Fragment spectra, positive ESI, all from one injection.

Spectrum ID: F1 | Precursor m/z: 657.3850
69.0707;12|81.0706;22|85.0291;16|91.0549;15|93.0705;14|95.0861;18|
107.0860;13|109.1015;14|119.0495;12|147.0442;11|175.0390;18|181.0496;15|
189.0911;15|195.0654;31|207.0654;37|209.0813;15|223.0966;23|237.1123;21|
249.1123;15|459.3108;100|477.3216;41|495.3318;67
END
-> Ion formula probably C34H57O12+. Collision energy 27.5.
Peak assignments: 69.0707 C5H9+; 81.0706 C6H9+; 85.0291 C4H5O2+; 91.0549 C7H7+; 93.0705 C7H9+; 95.0861 C7H11+; 107.0860 C8H11+; 109.1015 C8H13+; 119.0495 C8H7O+; 147.0442 C9H7O2+; 175.0390 C10H7O3+; 181.0496 C9H9O4+; 189.0911 C12H13O2+; 195.0654 C10H11O4+; 207.0654 C11H11O4+; 209.0813 C11H13O4+; 223.0966 C12H15O4+; 237.1123 C13H17O4+; 249.1123 C14H17O4+; 459.3108 C28H43O5+; 477.3216 C28H45O6+; 495.3318 C28H47O7+

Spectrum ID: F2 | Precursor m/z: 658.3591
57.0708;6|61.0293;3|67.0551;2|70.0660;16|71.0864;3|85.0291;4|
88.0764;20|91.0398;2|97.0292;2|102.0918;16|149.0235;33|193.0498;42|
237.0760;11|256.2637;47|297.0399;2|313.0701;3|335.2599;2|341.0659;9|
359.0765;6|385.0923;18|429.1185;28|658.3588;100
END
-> Tentative formulas, best first: C36H52NO10+, score 0.61. If C36H52NO10+: assigned ions: 429.1185 C22H21O9+, 385.0923 C20H17O8+, 359.0765 C18H15O8+, 341.0659 C18H13O7+, 297.0399 C16H9O6+, 256.2637 C16H34NO+, 237.0760 C12H13O5+, 193.0498 C10H9O4+, 149.0235 C8H5O3+, 97.0292 C5H5O2+, 91.0398 C3H7O3+, 85.0291 C4H5O2+, 71.0864 C5H11+, 67.0551 C5H7+, 61.0293 C2H5O2+, 57.0708 C4H9+. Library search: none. Collision energy 27.5.

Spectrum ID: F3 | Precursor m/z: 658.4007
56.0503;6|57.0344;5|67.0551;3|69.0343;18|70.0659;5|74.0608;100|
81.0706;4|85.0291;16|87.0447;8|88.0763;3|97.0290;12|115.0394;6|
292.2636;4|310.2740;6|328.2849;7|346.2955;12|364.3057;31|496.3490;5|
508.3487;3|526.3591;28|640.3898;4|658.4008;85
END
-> Ion formula probably C30H60NO14+. Collision energy 27.5.
Peak assignments: 57.0344 C3H5O+; 69.0343 C4H5O+; 85.0291 C4H5O2+; 87.0447 C4H7O2+; 97.0290 C5H5O2+; 115.0394 C5H7O3+; 292.2636 C19H34NO+; 310.2740 C19H36NO2+; 328.2849 C19H38NO3+; 346.2955 C19H40NO4+; 364.3057 C19H42NO5+; 496.3490 C24H50NO9+; 526.3591 C25H52NO10+; 640.3898 C30H58NO13+; 658.4008 C30H60NO14+ (precursor)

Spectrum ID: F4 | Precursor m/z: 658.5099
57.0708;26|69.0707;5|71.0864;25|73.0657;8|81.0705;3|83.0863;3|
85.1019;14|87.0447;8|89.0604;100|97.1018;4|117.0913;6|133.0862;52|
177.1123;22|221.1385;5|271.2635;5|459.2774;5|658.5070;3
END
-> [M+NH4]+ of C33H68O11; a weak lead is C13-Alcohol-10-ethoxylate, CCCCCCCCCCCCCOCCOCCOCCOCCOCCOCCOCCOCCOCCOCCO or something close to it. Class: Organooxygen compounds. Collision energy 27.5.
Peak assignments: 57.0708 C4H9+; 69.0707 C5H9+; 71.0864 C5H11+; 73.0657 C4H9O+; 85.1019 C6H13+; 87.0447 C4H7O2+; 89.0604 C4H9O2+; 117.0913 C6H13O2+; 133.0862 C6H13O3+; 177.1123 C8H17O4+; 221.1385 C10H21O5+; 271.2635 C17H35O2+; 658.5070 C33H72NO11+ (precursor)
Structure candidates for C33H68O11 [M+NH4]+, most likely first: C13-Alcohol-10-ethoxylate, CCCCCCCCCCCCCOCCOCCOCCOCCOCCOCCOCCOCCOCCOCCO (0.38); CC(C)CCCCCCCCCCOCCOCCOCCOCCOCCOCCOCCOCCOCCOCCO (0.04); something else (0.58)

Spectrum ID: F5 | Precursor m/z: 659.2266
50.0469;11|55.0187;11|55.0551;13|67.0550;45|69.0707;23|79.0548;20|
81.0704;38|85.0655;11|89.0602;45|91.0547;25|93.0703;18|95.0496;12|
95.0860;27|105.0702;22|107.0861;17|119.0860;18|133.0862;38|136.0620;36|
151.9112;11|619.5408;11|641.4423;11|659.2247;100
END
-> Fragments with one fitting formula: 136.0620 C5H6N5+, 133.0862 C6H13O3+, 119.0860 C9H11+, 107.0861 C8H11+, 105.0702 C8H9+, 95.0860 C7H11+, 95.0496 C6H7O+, 93.0703 C7H9+, 91.0547 C7H7+, 89.0602 C4H9O2+, 81.0704 C6H9+, 79.0548 C6H7+. Possible markers: 136.0620 (protonated adenine), 133.0862 (polyethylene glycol unit), 91.0547 (benzyl or tropylium). No confident formula. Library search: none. Collision energy 27.5.

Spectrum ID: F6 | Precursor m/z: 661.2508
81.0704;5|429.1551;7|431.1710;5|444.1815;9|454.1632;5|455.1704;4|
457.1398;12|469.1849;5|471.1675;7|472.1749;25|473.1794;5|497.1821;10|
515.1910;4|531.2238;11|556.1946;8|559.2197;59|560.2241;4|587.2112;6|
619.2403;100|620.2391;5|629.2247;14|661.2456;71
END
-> Losses from the precursor: CH4O to 629.2247, C2H2O to 619.2403. Tentative formulas, best first: C34H37N4O10+, score 0.32. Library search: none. Collision energy 27.5.

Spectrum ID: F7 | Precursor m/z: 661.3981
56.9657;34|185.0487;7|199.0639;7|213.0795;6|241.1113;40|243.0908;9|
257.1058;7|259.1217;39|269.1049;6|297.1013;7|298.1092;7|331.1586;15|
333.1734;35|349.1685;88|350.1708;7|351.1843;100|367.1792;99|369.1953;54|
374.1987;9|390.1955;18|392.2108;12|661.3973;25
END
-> No confident formula. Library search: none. Collision energy 27.5.

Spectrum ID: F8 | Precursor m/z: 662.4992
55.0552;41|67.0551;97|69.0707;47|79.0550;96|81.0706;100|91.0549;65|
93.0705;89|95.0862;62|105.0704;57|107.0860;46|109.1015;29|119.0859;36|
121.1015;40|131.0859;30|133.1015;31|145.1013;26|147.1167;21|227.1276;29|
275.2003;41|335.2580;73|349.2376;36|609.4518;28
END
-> Ion formula probably C39H68NO7+. Collision energy 27.5.
Peak assignments: 55.0552 C4H7+; 67.0551 C5H7+; 69.0707 C5H9+; 79.0550 C6H7+; 81.0706 C6H9+; 91.0549 C7H7+; 93.0705 C7H9+; 95.0862 C7H11+; 105.0704 C8H9+; 107.0860 C8H11+; 109.1015 C8H13+; 119.0859 C9H11+; 121.1015 C9H13+; 131.0859 C10H11+; 133.1015 C10H13+; 145.1013 C11H13+; 147.1167 C11H15+; 227.1276 C12H19O4+; 275.2003 C18H27O2+; 335.2580 C21H35O3+; 349.2376 C21H33O4+; 609.4518 C39H61O5+

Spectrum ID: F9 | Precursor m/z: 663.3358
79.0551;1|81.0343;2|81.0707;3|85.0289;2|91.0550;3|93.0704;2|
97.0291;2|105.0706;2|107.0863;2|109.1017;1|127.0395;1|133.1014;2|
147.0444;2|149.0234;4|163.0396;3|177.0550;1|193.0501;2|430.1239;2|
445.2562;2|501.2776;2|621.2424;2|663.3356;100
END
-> Fragments with one fitting formula: 133.1014 C10H13+, 127.0395 C6H7O3+, 109.1017 C8H13+, 93.0704 C7H9+, 85.0289 C4H5O2+. No confident formula. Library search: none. Collision energy 27.5.

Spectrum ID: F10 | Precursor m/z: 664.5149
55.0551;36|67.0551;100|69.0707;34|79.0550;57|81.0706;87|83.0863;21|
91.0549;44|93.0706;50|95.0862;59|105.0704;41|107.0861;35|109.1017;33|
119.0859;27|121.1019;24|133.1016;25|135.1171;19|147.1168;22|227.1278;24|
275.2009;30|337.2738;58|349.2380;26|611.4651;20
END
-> Ion formula probably C39H70NO7+. Collision energy 27.5.
Peak assignments: 55.0551 C4H7+; 67.0551 C5H7+; 69.0707 C5H9+; 79.0550 C6H7+; 81.0706 C6H9+; 83.0863 C6H11+; 91.0549 C7H7+; 93.0706 C7H9+; 95.0862 C7H11+; 105.0704 C8H9+; 107.0861 C8H11+; 109.1017 C8H13+; 119.0859 C9H11+; 121.1019 C9H13+; 133.1016 C10H13+; 135.1171 C10H15+; 147.1168 C11H15+; 227.1278 C12H19O4+; 275.2009 C18H27O2+; 337.2738 C21H37O3+; 349.2380 C21H33O4+

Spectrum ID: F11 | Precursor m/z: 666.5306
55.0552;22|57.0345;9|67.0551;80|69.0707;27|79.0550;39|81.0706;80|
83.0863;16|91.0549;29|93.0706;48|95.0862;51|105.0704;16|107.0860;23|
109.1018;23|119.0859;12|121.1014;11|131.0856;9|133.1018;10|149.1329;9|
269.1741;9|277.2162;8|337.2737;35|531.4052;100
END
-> Fragments with one fitting formula: 149.1329 C11H17+, 133.1018 C10H13+, 131.0856 C10H11+, 121.1014 C9H13+, 119.0859 C9H11+, 109.1018 C8H13+, 107.0860 C8H11+, 105.0704 C8H9+, 95.0862 C7H11+, 91.0549 C7H7+. Possible markers: 91.0549 (benzyl or tropylium). No confident formula. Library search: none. Collision energy 27.5.

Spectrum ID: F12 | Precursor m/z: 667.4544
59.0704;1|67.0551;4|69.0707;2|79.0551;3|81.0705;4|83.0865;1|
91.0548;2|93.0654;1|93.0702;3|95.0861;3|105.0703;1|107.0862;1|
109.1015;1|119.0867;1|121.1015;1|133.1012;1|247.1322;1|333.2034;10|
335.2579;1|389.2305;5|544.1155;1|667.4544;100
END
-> Ion formula probably C39H64NaO7+. Collision energy 27.5.
Peak assignments: 67.0551 C5H7+; 69.0707 C5H9+; 79.0551 C6H7+; 81.0705 C6H9+; 83.0865 C6H11+; 91.0548 C7H7+; 93.0702 C7H9+; 95.0861 C7H11+; 105.0703 C8H9+; 107.0862 C8H11+; 109.1015 C8H13+; 119.0867 C9H11+; 121.1015 C9H13+; 133.1012 C10H13+; 333.2034 C18H30NaO4+; 335.2579 C21H35O3+; 389.2305 C21H34NaO5+; 667.4544 C39H64NaO7+ (precursor)

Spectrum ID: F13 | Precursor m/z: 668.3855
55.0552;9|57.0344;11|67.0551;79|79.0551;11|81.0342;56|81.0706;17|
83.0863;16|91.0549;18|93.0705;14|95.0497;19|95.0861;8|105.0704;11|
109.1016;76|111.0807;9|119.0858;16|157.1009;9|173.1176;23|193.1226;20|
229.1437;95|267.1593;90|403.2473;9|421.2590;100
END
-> Likely formula C31H54O14 ([M+NH4]+, ion C31H58NO14+). Collision energy 27.5.
Peak assignments: 55.0552 C4H7+; 57.0344 C3H5O+; 67.0551 C5H7+; 79.0551 C6H7+; 81.0342 C5H5O+; 81.0706 C6H9+; 83.0863 C6H11+; 91.0549 C7H7+; 93.0705 C7H9+; 95.0497 C6H7O+; 95.0861 C7H11+; 105.0704 C8H9+; 109.1016 C8H13+; 111.0807 C7H11O+; 119.0858 C9H11+; 157.1009 C12H13+; 173.1176 C9H17O3+; 193.1226 C12H17O2+; 229.1437 C12H21O4+; 267.1593 C15H23O4+

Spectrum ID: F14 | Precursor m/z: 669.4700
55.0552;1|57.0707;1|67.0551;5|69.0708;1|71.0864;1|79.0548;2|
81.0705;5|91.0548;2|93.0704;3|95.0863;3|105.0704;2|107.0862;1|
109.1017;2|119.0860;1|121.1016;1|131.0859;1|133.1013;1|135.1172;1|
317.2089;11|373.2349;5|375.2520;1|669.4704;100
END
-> Fragments with one fitting formula: 135.1172 C10H15+, 133.1013 C10H13+, 131.0859 C10H11+, 121.1016 C9H13+, 119.0860 C9H11+, 109.1017 C8H13+, 107.0862 C8H11+, 105.0704 C8H9+, 93.0704 C7H9+, 91.0548 C7H7+, 81.0705 C6H9+, 79.0548 C6H7+. Possible markers: 91.0548 (benzyl or tropylium). No confident formula. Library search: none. Collision energy 27.5.

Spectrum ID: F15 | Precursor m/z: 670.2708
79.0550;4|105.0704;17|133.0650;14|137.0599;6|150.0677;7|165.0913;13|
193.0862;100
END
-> Likely formula C31H40O15 ([M+NH4]+, ion C31H44NO15+). Collision energy 27.5.
Peak assignments: 79.0550 C6H7+; 105.0704 C8H9+; 133.0650 C9H9O+; 137.0599 C8H9O2+; 165.0913 C10H13O2+; 193.0862 C11H13O3+

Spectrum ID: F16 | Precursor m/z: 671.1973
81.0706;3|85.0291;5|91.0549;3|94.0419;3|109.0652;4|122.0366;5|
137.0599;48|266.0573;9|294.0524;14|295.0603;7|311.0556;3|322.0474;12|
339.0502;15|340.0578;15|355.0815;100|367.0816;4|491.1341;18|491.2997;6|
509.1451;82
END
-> Likely formula C33H34O15 ([M+H]+, ion C33H35O15+). Collision energy 27.5.
Peak assignments: 85.0291 C4H5O2+; 137.0599 C8H9O2+; 294.0524 C17H10O5+•; 295.0603 C17H11O5+; 322.0474 C18H10O6+•; 339.0502 C18H11O7+; 340.0578 C18H12O7+•; 355.0815 C19H15O7+; 367.0816 C20H15O7+; 491.1341 C27H23O9+; 509.1451 C27H25O10+

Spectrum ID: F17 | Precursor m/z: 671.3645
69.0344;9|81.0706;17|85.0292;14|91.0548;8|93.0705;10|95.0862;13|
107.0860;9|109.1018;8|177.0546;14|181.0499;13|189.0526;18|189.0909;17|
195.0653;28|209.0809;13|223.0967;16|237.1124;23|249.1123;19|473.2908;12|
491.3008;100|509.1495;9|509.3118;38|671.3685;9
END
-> Ion formula probably C34H55O13+. Collision energy 27.5.
Peak assignments: 69.0344 C4H5O+; 81.0706 C6H9+; 85.0292 C4H5O2+; 91.0548 C7H7+; 93.0705 C7H9+; 95.0862 C7H11+; 107.0860 C8H11+; 109.1018 C8H13+; 177.0546 C10H9O3+; 181.0499 C9H9O4+; 189.0909 C12H13O2+; 195.0653 C10H11O4+; 209.0809 C11H13O4+; 223.0967 C12H15O4+; 237.1124 C13H17O4+; 249.1123 C14H17O4+; 473.2908 C28H41O6+; 491.3008 C28H43O7+; 509.3118 C28H45O8+; 671.3685 C34H55O13+ (precursor)

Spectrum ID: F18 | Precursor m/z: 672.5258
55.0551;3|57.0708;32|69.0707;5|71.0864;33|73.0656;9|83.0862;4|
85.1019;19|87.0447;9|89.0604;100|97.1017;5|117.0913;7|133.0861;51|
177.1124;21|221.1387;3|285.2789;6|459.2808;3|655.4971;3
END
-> [M+NH4]+ of C34H70O11; a weak lead is CCCCCCCCCCCCCCOCCOCCOCCOCCOCCOCCOCCOCCOCCOCCO or something close to it. Class: Organooxygen compounds. Collision energy 27.5.
Peak assignments: 57.0708 C4H9+; 69.0707 C5H9+; 71.0864 C5H11+; 73.0656 C4H9O+; 83.0862 C6H11+; 85.1019 C6H13+; 87.0447 C4H7O2+; 89.0604 C4H9O2+; 97.1017 C7H13+; 117.0913 C6H13O2+; 133.0861 C6H13O3+; 177.1124 C8H17O4+; 285.2789 C18H37O2+
Structure candidates for C34H70O11 [M+NH4]+, most likely first: CCCCCCCCCCCCCCOCCOCCOCCOCCOCCOCCOCCOCCOCCOCCO (0.59); something else (0.41)

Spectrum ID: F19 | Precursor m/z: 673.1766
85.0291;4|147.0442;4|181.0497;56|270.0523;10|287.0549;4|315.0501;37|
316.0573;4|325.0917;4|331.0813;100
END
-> Ion formula probably C32H33O16+. Collision energy 27.5.
Peak assignments: 181.0497 C9H9O4+; 287.0549 C15H11O6+; 315.0501 C16H11O7+; 325.0917 C15H17O8+; 331.0813 C17H15O7+

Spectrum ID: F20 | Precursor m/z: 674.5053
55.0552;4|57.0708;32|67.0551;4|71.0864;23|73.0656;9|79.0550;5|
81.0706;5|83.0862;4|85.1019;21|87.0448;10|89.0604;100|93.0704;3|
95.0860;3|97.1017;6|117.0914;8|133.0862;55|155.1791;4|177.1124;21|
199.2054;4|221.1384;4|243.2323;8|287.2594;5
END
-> [M+NH4]+ of C33H68O12; a weak lead is CCCCCCCCCCCOCCOCCOCCOCCOCCOCCOCCOCCOCCOCCOCCO or something close to it. Class: Organooxygen compounds. Collision energy 27.5.
Peak assignments: 55.0552 C4H7+; 57.0708 C4H9+; 71.0864 C5H11+; 73.0656 C4H9O+; 79.0550 C6H7+; 81.0706 C6H9+; 85.1019 C6H13+; 87.0448 C4H7O2+; 89.0604 C4H9O2+; 97.1017 C7H13+; 117.0914 C6H13O2+; 133.0862 C6H13O3+; 155.1791 C11H23+; 177.1124 C8H17O4+; 243.2323 C15H31O2+; 287.2594 C17H35O3+
Structure candidates for C33H68O12 [M+NH4]+, most likely first: CCCCCCCCCCCOCCOCCOCCOCCOCCOCCOCCOCCOCCOCCOCCO (0.64); something else (0.36)

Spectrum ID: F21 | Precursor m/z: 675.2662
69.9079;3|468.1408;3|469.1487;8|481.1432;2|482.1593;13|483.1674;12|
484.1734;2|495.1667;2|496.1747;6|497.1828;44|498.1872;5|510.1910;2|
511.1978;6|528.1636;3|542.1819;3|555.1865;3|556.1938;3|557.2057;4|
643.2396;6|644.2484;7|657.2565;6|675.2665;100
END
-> Losses from the precursor: H2O to 657.2565, CH4O to 643.2396. Tentative formulas, best first: C35H39N4O10+, score 0.30. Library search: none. Collision energy 27.5.

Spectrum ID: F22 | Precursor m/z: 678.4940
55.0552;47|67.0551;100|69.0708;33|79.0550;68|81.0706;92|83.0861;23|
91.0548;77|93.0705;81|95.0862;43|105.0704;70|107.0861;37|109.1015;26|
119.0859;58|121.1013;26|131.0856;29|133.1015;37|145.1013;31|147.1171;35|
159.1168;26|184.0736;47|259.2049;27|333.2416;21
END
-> Fragments with one fitting formula: 159.1168 C12H15+, 147.1171 C11H15+, 145.1013 C11H13+, 133.1015 C10H13+, 131.0856 C10H11+, 121.1013 C9H13+, 119.0859 C9H11+, 109.1015 C8H13+, 107.0861 C8H11+, 105.0704 C8H9+, 95.0862 C7H11+, 93.0705 C7H9+, 91.0548 C7H7+, 83.0861 C6H11+. Possible markers: 91.0548 (benzyl or tropylium). No confident formula. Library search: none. Collision energy 27.5.

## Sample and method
Organism listed for the study: Phyllostachys edulis
MS platform: Q Exactive
Title: Reference metabolome of Phyllostachys edulis, several tissues, redundant spectra removed
